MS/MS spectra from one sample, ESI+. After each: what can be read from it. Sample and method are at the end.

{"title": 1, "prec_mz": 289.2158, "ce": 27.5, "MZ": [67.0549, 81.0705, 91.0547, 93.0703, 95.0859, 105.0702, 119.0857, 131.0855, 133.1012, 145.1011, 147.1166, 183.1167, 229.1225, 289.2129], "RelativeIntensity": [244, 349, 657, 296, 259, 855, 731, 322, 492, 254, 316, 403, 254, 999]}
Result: Candidate ion formulas, none certain: C19H29O2+, score 0.82. Under C19H29O2+: assigned ions: 147.1166 C11H15+, 145.1011 C11H13+, 133.1012 C10H13+, 131.0855 C10H11+, 119.0857 C9H11+, 105.0702 C8H9+, 95.0859 C7H11+, 93.0703 C7H9+, 91.0547 C7H7+, 81.0705 C6H9+, 67.0549 C5H7+. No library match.

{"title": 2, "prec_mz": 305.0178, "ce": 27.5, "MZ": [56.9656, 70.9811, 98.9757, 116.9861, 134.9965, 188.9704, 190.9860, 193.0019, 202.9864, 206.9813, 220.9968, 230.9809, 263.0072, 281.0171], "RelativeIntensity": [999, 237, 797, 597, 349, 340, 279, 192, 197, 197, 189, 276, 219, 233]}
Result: Reads as calcium adduct ion (CaC9H13O9+). Estimated probability 0.79.

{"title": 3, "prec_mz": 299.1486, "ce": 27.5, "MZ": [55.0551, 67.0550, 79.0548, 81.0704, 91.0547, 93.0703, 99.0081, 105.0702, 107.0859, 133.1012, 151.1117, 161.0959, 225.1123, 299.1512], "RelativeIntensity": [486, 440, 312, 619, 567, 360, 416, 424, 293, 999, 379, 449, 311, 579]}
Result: Candidate ion formulas, none certain: C15H23O6+, score 0.77. If right, neutral C15H22O6, [M+H]+. Under C15H23O6+: assigned ions: 225.1123 C12H17O4+, 161.0959 C11H13O+, 151.1117 C10H15O+, 133.1012 C10H13+, 107.0859 C8H11+, 105.0702 C8H9+, 99.0081 C4H3O3+, 93.0703 C7H9+, 91.0547 C7H7+, 81.0704 C6H9+, 79.0548 C6H7+, 67.0550 C5H7+, 55.0551 C4H7+. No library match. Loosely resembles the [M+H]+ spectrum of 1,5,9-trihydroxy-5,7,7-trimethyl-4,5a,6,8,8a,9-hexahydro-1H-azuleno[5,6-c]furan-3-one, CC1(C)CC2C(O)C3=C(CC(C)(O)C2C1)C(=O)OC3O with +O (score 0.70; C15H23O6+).

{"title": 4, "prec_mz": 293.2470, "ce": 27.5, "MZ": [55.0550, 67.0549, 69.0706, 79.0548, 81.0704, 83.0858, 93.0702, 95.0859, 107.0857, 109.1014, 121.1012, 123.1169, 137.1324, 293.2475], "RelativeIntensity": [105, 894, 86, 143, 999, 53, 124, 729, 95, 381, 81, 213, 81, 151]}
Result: A weak lead: FA 18:3 methyl ester, C19H32O2, [M+H]+. Estimated probability 0.59.
Assigned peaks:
  55.0550 C4H7+
  67.0549 C5H7+
  69.0706 C5H9+
  79.0548 C6H7+
  81.0704 C6H9+
  83.0858 C6H11+
  93.0702 C7H9+
  95.0859 C7H11+ (loss of C12H22O2)
  107.0857 C8H11+ (loss of C11H22O2)
  109.1014 C8H13+ (loss of C11H20O2)
  121.1012 C9H13+ (loss of C10H20O2)
  123.1169 C9H15+ (loss of C10H18O2)
  137.1324 C10H17+ (loss of C9H16O2)
  293.2475 precursor

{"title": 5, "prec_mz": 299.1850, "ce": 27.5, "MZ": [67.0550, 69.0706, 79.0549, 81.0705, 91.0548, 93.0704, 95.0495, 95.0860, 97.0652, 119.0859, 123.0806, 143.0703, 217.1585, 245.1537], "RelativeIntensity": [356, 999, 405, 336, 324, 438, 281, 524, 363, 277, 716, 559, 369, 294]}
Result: A weak lead: FA 16:3;O3, C16H26O5, [M+H]+. Estimated probability 0.50.
Assigned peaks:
  67.0550 C5H7+
  69.0706 C5H9+
  79.0549 C6H7+
  81.0705 C6H9+
  91.0548 C7H7+
  93.0704 C7H9+
  95.0495 C6H7O+
  95.0860 C7H11+
  97.0652 C6H9O+
  119.0859 C9H11+ (loss of C7H16O5)
  123.0806 C8H11O+ (loss of C8H16O4)
  143.0703 C7H11O3+ (loss of C9H16O2)
  217.1585 C15H21O+ (loss of CH6O4)
  245.1537 C16H21O2+ (loss of 3 H2O)

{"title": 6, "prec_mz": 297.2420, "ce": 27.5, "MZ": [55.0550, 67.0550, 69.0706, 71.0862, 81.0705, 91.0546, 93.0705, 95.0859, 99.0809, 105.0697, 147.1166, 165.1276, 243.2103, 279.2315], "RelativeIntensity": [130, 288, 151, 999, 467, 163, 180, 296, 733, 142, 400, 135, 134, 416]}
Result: A weak lead: FA 18:2;O, C18H32O3, [M+H]+. Estimated probability 0.59.
Assigned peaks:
  55.0550 C4H7+
  67.0550 C5H7+
  69.0706 C5H9+
  71.0862 C5H11+
  81.0705 C6H9+
  91.0546 C7H7+
  93.0705 C7H9+
  95.0859 C7H11+
  99.0809 C6H11O+ (loss of C12H22O2)
  105.0697 C8H9+ (loss of C10H24O3)
  147.1166 C11H15+ (loss of C7H18O3)
  165.1276 C11H17O+ (loss of C7H16O2)
  243.2103 C18H27+ (loss of 3 H2O)
  279.2315 C18H31O2+ (loss of H2O)

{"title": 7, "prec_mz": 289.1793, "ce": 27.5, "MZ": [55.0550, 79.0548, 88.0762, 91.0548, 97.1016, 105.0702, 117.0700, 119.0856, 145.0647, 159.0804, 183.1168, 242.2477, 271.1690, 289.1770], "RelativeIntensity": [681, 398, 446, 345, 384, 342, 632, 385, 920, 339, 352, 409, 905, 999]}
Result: Precursor loses H2O to 271.1690. Low-mass fragments fit 159.0804 C11H11O+, 145.0647 C10H9O+, 119.0856 C9H11+, 117.0700 C9H9+, 105.0702 C8H9+, 97.1016 C7H13+, 91.0548 C7H7+, 88.0762 C4H10NO+, 79.0548 C6H7+. Formula: undetermined. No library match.

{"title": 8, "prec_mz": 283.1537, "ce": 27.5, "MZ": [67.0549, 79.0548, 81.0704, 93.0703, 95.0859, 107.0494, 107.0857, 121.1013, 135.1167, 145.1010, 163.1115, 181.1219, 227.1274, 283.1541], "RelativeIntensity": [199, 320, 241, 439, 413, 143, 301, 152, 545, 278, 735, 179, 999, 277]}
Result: Likely formula C15H22O5 ([M+H]+, ion C15H23O5+). Estimated probability 0.81.
Assigned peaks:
  67.0549 C5H7+
  79.0548 C6H7+
  81.0704 C6H9+
  93.0703 C7H9+ (loss of C8H14O5)
  95.0859 C7H11+ (loss of C8H12O5)
  107.0494 C7H7O+ (loss of C8H16O4)
  107.0857 C8H11+ (loss of C7H12O5)
  121.1013 C9H13+ (loss of C6H10O5)
  135.1167 C10H15+ (loss of C5H8O5)
  145.1010 C11H13+ (loss of C4H10O5)
  163.1115 C11H15O+ (loss of C4H8O4)
  181.1219 C11H17O2+ (loss of C4H6O3)
  227.1274 C12H19O4+ (loss of C3H4O)
  283.1541 precursor

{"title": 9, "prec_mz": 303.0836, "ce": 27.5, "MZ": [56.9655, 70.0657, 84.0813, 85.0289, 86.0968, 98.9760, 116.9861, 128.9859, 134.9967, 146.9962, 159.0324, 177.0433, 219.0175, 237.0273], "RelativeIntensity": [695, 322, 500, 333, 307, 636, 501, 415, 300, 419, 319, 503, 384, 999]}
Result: Low-mass fragments fit 86.0968 C5H12N+, 85.0289 C4H5O2+, 84.0813 C5H10N+, 70.0657 C4H8N+. Formula: undetermined. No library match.

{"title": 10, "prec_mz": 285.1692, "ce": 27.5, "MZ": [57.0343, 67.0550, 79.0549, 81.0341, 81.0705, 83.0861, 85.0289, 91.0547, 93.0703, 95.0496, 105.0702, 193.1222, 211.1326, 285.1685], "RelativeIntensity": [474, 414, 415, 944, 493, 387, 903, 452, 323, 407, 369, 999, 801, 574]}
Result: Likely formula C15H24O5 ([M+H]+, ion C15H25O5+). Class: Fatty Acyls. Estimated probability 0.73.
Assigned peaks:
  57.0343 C3H5O+
  67.0550 C5H7+
  79.0549 C6H7+
  81.0341 C5H5O+
  81.0705 C6H9+
  83.0861 C6H11+
  85.0289 C4H5O2+
  91.0547 C7H7+ (loss of C8H18O5)
  93.0703 C7H9+ (loss of C8H16O5)
  95.0496 C6H7O+ (loss of C9H18O4)
  105.0702 C8H9+ (loss of C7H16O5)
  193.1222 C12H17O2+ (loss of C3H8O3)
  211.1326 C12H19O3+ (loss of C3H6O2)
  285.1685 precursor
Chance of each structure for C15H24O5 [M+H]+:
  O=C(CCCCCCCc1ccco1)OCC(O)CO (in silico) 0.11
  CCC=CCC1C(=O)CCC1CC(=O)OCC(O)CO 0.10
  none of these 0.79

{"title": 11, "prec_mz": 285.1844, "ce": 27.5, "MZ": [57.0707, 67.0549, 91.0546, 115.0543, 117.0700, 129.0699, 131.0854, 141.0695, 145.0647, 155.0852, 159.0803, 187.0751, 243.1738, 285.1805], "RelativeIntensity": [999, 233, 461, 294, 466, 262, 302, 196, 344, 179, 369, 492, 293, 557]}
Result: Precursor loses C2H2O to 243.1738. Low-mass fragments fit 159.0803 C11H11O+, 155.0852 C12H11+, 131.0854 C10H11+, 129.0699 C10H9+, 117.0700 C9H9+, 115.0543 C9H7+, 91.0546 C7H7+. Formula: undetermined. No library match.

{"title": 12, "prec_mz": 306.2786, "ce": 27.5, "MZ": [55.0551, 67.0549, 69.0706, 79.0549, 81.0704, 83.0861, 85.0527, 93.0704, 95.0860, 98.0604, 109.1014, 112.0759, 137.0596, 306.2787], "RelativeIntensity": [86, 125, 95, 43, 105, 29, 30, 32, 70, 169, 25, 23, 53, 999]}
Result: Likely formula C20H35NO ([M+H]+, ion C20H36NO+). Estimated probability 0.72.
Assigned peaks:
  55.0551 C4H7+
  67.0549 C5H7+
  69.0706 C5H9+
  79.0549 C6H7+
  81.0704 C6H9+
  83.0861 C6H11+
  93.0704 C7H9+
  95.0860 C7H11+
  98.0604 C5H8NO+
  109.1014 C8H13+ (loss of C12H23NO)
  112.0759 C6H10NO+ (loss of C14H26)
  306.2787 precursor
Chance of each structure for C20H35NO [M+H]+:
  2-[(8Z,11Z)-heptadeca-8,11-dienyl]-4,5-dihydro-1,3-oxazole, CCCCCC=CCC=CCCCCCCCC1=NCCO1 0.49
  none of these 0.51

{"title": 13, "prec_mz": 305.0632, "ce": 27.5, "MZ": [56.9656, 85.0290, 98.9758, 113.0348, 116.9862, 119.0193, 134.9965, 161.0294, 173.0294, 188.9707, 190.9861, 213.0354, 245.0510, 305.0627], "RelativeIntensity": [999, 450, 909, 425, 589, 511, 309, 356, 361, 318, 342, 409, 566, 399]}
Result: Low-mass fragments fit 113.0348 C4H5N2O2+, 85.0290 C4H5O2+. Formula: undetermined. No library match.

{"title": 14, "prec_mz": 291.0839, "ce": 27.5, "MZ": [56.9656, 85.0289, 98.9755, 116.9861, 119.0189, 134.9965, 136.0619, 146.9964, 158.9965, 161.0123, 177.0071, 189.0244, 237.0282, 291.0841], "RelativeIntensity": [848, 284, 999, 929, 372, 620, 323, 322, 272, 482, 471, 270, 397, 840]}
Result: Reads as calcium adduct ion (CaC7H20N2O6Na+). Estimated probability 0.53.

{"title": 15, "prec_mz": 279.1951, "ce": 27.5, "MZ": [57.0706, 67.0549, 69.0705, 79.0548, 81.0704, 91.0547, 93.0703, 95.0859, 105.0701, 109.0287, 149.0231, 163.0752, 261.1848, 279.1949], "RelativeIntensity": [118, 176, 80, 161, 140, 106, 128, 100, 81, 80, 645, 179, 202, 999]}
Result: Composition C17H27O3+; not identified further. Estimated probability 1.00.
Assigned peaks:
  57.0706 C4H9+
  67.0549 C5H7+
  69.0705 C5H9+
  79.0548 C6H7+
  81.0704 C6H9+ (loss of C11H18O3)
  91.0547 C7H7+ (loss of C10H20O3)
  93.0703 C7H9+ (loss of C10H18O3)
  95.0859 C7H11+ (loss of C10H16O3)
  105.0701 C8H9+ (loss of C9H18O3)
  109.0287 C6H5O2+ (loss of C11H22O)
  163.0752 C10H11O2+ (loss of C7H16O)
  261.1848 C17H25O2+ (loss of H2O)
  279.1949 precursor

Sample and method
Organism listed for the study: Oenanthe javanica
Acquired on: Q Exactive
Project: Reference metabolome of Oenanthe javanica, several tissues, redundant spectra removed
